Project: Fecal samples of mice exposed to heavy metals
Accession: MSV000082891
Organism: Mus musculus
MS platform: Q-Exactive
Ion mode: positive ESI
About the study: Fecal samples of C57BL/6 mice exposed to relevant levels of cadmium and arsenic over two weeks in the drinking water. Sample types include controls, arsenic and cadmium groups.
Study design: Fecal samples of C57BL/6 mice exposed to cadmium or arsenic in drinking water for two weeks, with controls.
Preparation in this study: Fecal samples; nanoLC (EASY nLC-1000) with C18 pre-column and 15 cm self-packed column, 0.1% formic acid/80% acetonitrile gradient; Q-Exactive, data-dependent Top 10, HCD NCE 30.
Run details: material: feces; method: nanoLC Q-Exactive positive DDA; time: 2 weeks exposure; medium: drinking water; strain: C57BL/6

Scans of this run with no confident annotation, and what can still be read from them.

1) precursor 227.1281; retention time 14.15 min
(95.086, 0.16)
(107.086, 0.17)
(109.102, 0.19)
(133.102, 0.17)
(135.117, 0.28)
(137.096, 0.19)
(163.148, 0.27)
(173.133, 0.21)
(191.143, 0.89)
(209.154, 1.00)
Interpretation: Ion C12H19O4+, likely [M+H]+ of C12H18O4; structure open.

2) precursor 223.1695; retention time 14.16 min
(81.071, 0.51) <C6H9+>
(95.086, 0.84) <C7H11+>
(107.086, 0.66) <C8H11+>
(109.102, 0.63) <C8H13+>
(121.102, 0.44) <C9H13+>
(149.024, 0.66)
(149.133, 0.83) <C11H17+>
(205.160, 0.47) <C14H21O+>
(207.032, 1.00)
(209.012, 0.54)
Interpretation: Ion C14H23O2+, likely [M+H]+ of C14H22O2; structure open.

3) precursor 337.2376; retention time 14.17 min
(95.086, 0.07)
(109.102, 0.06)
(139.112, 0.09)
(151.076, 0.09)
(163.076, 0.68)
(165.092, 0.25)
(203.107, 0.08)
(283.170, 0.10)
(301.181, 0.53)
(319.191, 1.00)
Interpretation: Ion C20H33O4+, likely [M+H]+ of C20H32O4; structure open. Some main peaks are unassigned, so the spectrum may be mixed.
